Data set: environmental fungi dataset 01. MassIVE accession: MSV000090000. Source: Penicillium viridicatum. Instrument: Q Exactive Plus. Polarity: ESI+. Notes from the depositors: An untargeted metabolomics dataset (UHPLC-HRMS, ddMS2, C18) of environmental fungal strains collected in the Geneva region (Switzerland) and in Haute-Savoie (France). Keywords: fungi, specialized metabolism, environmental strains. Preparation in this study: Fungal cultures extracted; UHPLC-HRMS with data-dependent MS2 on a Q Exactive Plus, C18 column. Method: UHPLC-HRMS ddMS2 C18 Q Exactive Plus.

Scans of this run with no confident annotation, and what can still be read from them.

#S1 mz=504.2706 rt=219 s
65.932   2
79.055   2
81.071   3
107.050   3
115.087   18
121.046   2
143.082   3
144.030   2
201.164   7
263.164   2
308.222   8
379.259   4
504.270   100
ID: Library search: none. No confident formula. Small ions: 143.082 C6H11N2O2+, 115.087 C5H11N2O+, 107.050 C7H7O+.

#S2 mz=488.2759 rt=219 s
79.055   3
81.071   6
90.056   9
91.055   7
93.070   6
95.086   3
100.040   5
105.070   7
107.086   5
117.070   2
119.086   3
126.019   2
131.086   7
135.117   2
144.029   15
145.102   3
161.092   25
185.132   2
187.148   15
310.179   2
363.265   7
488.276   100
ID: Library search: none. No confident formula. Small ions: 161.092 C6H13N2O3+, 144.029 C5H6NO4+, 91.055 C7H7+.

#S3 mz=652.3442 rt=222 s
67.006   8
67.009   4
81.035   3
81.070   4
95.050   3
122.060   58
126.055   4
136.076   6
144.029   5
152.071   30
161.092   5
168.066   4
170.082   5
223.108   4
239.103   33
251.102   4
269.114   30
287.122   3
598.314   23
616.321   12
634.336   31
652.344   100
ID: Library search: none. No confident formula. Small ions: 161.092 C6H13N2O3+, 152.071 C8H10NO2+, 122.060 C7H8NO+.
